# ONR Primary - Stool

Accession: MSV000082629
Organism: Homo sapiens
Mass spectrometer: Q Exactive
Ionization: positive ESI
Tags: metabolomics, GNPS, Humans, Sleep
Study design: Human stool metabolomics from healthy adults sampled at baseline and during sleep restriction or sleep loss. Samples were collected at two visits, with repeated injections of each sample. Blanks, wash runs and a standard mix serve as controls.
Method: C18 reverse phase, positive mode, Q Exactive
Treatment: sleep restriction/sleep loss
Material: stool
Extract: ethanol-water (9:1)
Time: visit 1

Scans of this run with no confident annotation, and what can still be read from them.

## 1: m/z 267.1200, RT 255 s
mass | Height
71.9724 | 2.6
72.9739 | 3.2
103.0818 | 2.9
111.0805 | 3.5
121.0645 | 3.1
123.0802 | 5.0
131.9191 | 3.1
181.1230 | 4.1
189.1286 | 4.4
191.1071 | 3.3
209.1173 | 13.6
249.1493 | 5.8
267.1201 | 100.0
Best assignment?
Ion formula probably C12H20NaO5+. This ion alone may not settle the call. Estimated probability 0.89.
Assigned peaks: 267.1201 C12H20NaO5+ precursor; 209.1173 C12H17O3+ loss of H3NaO2; 191.1071 C12H15O2+ loss of H5NaO3; 181.1230 C11H17O2+ loss of CH3NaO3; 123.0802 C8H11O+ loss of C4H9NaO4; 121.0645 C8H9O+ loss of C4H11NaO4; 111.0805 C7H11O+ loss of C5H9NaO4

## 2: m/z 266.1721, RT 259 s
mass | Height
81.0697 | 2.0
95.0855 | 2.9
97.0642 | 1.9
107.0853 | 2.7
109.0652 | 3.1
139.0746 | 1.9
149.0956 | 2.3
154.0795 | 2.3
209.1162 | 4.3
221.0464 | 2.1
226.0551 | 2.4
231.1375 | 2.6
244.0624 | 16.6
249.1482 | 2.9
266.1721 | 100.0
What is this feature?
Low-mass fragments fit 95.0855 C7H11+, 81.0697 C6H9+. No confident formula. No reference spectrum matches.

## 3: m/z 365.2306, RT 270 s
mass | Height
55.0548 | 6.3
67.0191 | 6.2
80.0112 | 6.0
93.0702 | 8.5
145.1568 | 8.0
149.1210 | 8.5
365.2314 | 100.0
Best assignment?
Composition C21H33O5+; not identified further. This scan alone may not settle the call.

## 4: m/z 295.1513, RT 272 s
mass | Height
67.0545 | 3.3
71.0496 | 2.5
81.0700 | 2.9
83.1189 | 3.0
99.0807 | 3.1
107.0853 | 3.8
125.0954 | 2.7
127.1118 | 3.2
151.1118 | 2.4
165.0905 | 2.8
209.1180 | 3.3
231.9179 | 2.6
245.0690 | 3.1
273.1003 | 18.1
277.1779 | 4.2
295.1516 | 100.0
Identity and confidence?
Ion formula probably C14H24NaO5+. This ion alone may not settle the call.

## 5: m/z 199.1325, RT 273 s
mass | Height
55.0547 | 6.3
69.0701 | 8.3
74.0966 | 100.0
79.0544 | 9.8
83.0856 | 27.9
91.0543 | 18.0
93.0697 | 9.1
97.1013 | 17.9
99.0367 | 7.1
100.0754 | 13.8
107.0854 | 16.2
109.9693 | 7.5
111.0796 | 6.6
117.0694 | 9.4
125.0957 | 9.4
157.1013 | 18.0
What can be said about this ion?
Ion formula probably C11H19O3+.

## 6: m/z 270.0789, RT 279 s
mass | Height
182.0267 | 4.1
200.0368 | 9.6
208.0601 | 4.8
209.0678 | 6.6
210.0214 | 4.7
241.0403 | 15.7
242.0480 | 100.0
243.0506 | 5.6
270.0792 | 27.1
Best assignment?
Neutral losses: C2H4 to 242.0480. Candidate ion formulas, none certain: C12H16NO4S+, score 0.89. If right, neutral C12H15NO4S, [M+H]+. Under C12H16NO4S+: main product ions: 242.0480 C10H12NO4S+, 210.0214 C9H8NO3S+, 208.0601 C10H10NO4+, 200.0368 C8H10NO3S+, 182.0267 C8H8NO2S+. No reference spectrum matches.

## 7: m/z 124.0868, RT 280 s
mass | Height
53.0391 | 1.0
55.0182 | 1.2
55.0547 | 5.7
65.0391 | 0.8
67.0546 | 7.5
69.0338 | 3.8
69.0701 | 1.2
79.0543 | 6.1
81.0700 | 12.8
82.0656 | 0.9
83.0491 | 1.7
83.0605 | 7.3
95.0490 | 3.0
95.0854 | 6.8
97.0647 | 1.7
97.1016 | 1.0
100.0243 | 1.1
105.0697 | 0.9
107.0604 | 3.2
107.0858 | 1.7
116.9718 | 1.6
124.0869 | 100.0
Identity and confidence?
Composition C6H10N3+; not identified further.

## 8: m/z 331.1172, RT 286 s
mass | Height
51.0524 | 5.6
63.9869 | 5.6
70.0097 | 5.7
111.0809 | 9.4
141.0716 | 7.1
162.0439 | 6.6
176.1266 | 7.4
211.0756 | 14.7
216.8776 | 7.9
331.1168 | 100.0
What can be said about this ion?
Ion formula probably C18H19O6+. This scan alone may not settle the call.

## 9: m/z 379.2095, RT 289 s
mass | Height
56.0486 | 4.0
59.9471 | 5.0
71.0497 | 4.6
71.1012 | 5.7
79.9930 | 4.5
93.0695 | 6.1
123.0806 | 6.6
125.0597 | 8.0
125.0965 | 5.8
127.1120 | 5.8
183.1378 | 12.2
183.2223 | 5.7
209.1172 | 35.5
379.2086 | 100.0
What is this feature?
Low-mass fragments fit 127.1120 C8H15O+, 125.0965 C8H13O+, 125.0597 C7H9O2+, 123.0806 C8H11O+, 93.0695 C7H9+, 71.0497 C4H7O+. No confident formula. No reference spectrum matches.

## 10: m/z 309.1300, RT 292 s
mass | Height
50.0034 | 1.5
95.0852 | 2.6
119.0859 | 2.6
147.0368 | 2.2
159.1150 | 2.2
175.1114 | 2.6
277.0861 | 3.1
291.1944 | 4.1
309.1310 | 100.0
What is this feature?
Ion formula probably C14H22NaO6+. This ion alone may not settle the call.

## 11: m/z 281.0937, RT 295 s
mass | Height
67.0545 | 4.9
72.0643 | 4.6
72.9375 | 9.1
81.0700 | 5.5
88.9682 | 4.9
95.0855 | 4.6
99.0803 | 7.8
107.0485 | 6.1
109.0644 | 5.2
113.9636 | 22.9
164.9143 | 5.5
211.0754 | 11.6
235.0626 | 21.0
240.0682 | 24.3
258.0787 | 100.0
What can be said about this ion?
Probably not a sample metabolite as such: iron adduct ion, FeC12H21N2O2+. Estimated probability 0.65.

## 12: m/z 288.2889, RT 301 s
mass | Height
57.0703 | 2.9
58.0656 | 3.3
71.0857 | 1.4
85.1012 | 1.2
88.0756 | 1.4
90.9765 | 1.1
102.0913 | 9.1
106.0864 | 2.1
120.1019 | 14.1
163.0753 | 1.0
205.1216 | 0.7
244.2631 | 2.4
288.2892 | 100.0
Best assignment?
Likely formula C17H38NO2 ([M]+, ion C17H38NO2+). Estimated probability 0.85.
Possible structures for C17H38NO2 [M]+ (probability): dodecyl-bis(2-hydroxyethyl)-methylazanium, CCCCCCCCCCCC[N+](C)(CCO)CCO, p=50%; 2,3-dihydroxypropyl-dodecyl-dimethylazanium, CCCCCCCCCCCC[N+](C)(C)CC(O)CO, p=6%; other, p=44%
Assigned peaks: 288.2892 C17H38NO2+ precursor; 244.2631 C15H34NO+ loss of C2H4O; 120.1019 C5H14NO2+ loss of C12H24; 106.0864 C4H12NO2+ loss of C13H26; 102.0913 C5H12NO+ loss of C12H26O; 88.0756 C4H10NO+; 85.1012 C6H13+; 71.0857 C5H11+; 58.0656 C3H8N+; 57.0703 C4H9+

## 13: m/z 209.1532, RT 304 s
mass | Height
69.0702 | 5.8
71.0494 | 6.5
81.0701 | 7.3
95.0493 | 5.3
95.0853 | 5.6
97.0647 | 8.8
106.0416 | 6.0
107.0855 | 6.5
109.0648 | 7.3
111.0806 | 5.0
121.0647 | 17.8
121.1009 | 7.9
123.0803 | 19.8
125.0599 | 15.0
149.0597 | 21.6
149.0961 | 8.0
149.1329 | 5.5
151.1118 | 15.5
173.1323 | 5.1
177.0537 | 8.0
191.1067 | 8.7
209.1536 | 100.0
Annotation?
Likely formula C13H20O2 ([M+H]+, ion C13H21O2+). Estimated probability 0.85.
Possible structures for C13H20O2 [M+H]+ (probability): CC(=O)C=CC12OC1(C)CCCC2(C)C, p=19%; hydroxy-beta-ionone, CC(=O)C=CC1=C(C)CC(O)CC1(C)C, p=5%; other, p=76%
Assigned peaks: 209.1536 C13H21O2+ precursor; 173.1323 C13H17+ loss of 2 H2O; 151.1118 C10H15O+ loss of C3H6O; 149.1329 C11H17+ loss of C2H4O2; 149.0961 C10H13O+ loss of C3H8O; 125.0599 C7H9O2+ loss of C6H12; 123.0803 C8H11O+ loss of C5H10O; 121.1009 C9H13+ loss of C4H8O2; 121.0647 C8H9O+ loss of C5H12O; 111.0806 C7H11O+ loss of C6H10O; 109.0648 C7H9O+ loss of C6H12O; 107.0855 C8H11+ loss of C5H10O2; 106.0416 C7H6O+•; 97.0647 C6H9O+ loss of C7H12O; 95.0853 C7H11+ loss of C6H10O2; 95.0493 C6H7O+ loss of C7H14O; 81.0701 C6H9+ loss of C7H12O2; 71.0494 C4H7O+ loss of C9H14O; 69.0702 C5H9+ loss of C8H12O2

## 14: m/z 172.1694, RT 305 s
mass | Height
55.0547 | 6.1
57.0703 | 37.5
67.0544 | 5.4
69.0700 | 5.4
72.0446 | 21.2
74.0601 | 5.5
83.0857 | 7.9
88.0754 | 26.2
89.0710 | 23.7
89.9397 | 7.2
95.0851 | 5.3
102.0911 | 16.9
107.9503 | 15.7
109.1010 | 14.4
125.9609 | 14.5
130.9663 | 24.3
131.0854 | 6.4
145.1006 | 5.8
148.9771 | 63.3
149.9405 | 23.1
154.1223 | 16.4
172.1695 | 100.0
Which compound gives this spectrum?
Likely formula C10H21NO ([M+H]+, ion C10H22NO+).

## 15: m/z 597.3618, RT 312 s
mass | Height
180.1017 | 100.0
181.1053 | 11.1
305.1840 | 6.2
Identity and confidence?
[M+H]+ of C33H48N4O6; best candidate, uncertain: Stercobilinogen, CCC1C(=O)NC(Cc2[nH]c(Cc3[nH]c(CC4NC(=O)C(C)C4CC)c(C)c3CCC(=O)O)c(CCC(=O)O)c2C)C1C. Class: Tetrapyrroles and derivatives. Estimated probability 0.69.
Possible structures for C33H48N4O6 [M+H]+ (probability): Stercobilinogen, CCC1C(=O)NC(Cc2[nH]c(Cc3[nH]c(CC4NC(=O)C(C)C4CC)c(C)c3CCC(=O)O)c(CCC(=O)O)c2C)C1C, p=69%; other, p=31%
Assigned peaks: 180.1017 C10H14NO2+

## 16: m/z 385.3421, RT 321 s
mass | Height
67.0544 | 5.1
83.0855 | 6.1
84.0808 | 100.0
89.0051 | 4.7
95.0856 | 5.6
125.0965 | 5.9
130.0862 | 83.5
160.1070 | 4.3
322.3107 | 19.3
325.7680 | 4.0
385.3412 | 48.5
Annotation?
Likely formula C22H44N2O3 ([M+H]+, ion C22H45N2O3+). Class: Carboxylic acids and derivatives. Estimated probability 0.94.
Possible structures for C22H44N2O3 [M+H]+ (probability): 2-amino-6-(hexadecanoylamino)hexanoic acid, CCCCCCCCCCCCCCCC(=O)NCCCCC(N)C(=O)O, p=18%; Lys-C16:0, CCCCCCCCCCCCCCCC(=O)NC(CCCCN)C(=O)O, p=12%; other, p=70%
Assigned peaks: 385.3412 C22H45N2O3+ precursor; 322.3107 C21H40NO+ loss of CH5NO2; 130.0862 C6H12NO2+; 125.0965 C8H13O+; 95.0856 C7H11+; 84.0808 C5H10N+; 83.0855 C6H11+; 67.0544 C5H7+

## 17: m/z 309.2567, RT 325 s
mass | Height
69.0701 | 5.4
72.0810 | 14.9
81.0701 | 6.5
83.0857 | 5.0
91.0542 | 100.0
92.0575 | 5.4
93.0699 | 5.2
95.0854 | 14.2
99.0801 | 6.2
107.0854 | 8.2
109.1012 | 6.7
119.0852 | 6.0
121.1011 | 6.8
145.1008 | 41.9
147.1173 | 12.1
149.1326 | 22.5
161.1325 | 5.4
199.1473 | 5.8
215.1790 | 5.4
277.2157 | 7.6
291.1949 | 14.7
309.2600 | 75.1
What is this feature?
Low-mass fragments fit 161.1325 C12H17+, 149.1326 C11H17+, 147.1173 C11H15+, 145.1008 C11H13+, 121.1011 C9H13+, 119.0852 C9H11+, 109.1012 C8H13+, 107.0854 C8H11+, 99.0801 C6H11O+, 95.0854 C7H11+, 93.0699 C7H9+, 91.0542 C7H7+, 83.0857 C6H11+, 81.0701 C6H9+, 72.0810 C4H10N+, 69.0701 C5H9+. No confident formula. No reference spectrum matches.

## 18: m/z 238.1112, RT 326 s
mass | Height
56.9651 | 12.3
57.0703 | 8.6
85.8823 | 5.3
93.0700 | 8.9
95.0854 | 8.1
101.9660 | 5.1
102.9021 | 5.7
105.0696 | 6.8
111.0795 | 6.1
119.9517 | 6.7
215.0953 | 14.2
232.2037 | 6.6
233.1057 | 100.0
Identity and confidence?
Probably not a sample metabolite as such: calcium adduct ion, CaC11H20NO2+. Estimated probability 0.51.

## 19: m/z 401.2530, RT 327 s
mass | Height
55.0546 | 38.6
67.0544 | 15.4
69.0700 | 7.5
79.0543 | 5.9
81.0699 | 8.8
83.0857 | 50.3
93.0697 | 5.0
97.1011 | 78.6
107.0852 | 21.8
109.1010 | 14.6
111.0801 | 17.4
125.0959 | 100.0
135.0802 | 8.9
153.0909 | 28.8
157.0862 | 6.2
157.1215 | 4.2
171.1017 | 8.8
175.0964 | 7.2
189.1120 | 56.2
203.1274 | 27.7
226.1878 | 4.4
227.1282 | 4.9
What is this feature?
Likely formula C21H36O7 ([M+H]+, ion C21H37O7+). Estimated probability 0.73.
Possible structures for C21H36O7 [M+H]+ (probability): Bonactin, CCC(O)CC1CCC(C(C)C(=O)OC(C)CC2CCC(C(C)C(=O)O)O2)O1, p=10%; other, p=90%
Assigned peaks: 227.1282 C12H19O4+ loss of C9H18O3; 203.1274 C10H19O4+ loss of C11H18O3; 189.1120 C9H17O4+; 175.0964 C8H15O4+; 171.1017 C9H15O3+; 157.1215 C9H17O2+; 157.0862 C8H13O3+; 153.0909 C9H13O2+; 135.0802 C9H11O+; 125.0959 C8H13O+; 111.0801 C7H11O+; 109.1010 C8H13+; 107.0852 C8H11+; 97.1011 C7H13+; 93.0697 C7H9+; 83.0857 C6H11+; 81.0699 C6H9+; 79.0543 C6H7+; 69.0700 C5H9+; 67.0544 C5H7+; 55.0546 C4H7+

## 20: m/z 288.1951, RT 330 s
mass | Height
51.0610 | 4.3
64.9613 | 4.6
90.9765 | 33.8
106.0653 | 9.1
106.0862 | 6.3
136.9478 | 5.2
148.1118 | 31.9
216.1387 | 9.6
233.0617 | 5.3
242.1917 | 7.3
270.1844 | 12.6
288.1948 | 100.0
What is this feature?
Composition C18H26NO2+; not identified further. Estimated probability 0.99.
Assigned peaks: 288.1948 C18H26NO2+ precursor; 270.1844 C18H24NO+ loss of H2O; 216.1387 C14H18NO+ loss of C4H8O; 148.1118 C10H14N+ loss of C8H12O2; 106.0862 C4H12NO2+ loss of C14H14; 106.0653 C7H8N+ loss of C11H18O2

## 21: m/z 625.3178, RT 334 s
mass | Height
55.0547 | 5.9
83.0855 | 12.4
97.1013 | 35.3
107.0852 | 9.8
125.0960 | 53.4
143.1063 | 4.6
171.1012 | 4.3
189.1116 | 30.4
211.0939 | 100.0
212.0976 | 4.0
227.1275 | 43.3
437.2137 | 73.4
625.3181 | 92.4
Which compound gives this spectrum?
Ion formula probably C30H50NaO12+.
Assigned peaks: 625.3181 C30H50NaO12+ precursor; 437.2137 C21H34NaO8+ loss of C9H16O4; 227.1275 C12H19O4+; 211.0939 C9H16NaO4+; 189.1116 C9H17O4+; 171.1012 C9H15O3+; 143.1063 C8H15O2+; 125.0960 C8H13O+; 107.0852 C8H11+; 97.1013 C7H13+; 83.0855 C6H11+; 55.0547 C4H7+

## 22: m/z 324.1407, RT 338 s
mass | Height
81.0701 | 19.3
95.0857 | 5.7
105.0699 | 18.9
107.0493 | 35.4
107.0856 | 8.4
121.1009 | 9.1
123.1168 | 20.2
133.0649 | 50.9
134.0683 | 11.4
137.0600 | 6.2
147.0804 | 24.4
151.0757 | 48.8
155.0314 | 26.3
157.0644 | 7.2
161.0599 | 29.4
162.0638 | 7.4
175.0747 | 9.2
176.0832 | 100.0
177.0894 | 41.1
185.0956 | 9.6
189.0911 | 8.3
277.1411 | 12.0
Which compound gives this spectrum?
Low-mass fragments fit 151.0757 C9H11O2+, 137.0600 C8H9O2+, 123.1168 C9H15+, 121.1009 C9H13+, 107.0856 C8H11+, 107.0493 C7H7O+, 105.0699 C8H9+, 95.0857 C7H11+, 81.0701 C6H9+. No confident formula. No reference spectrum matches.
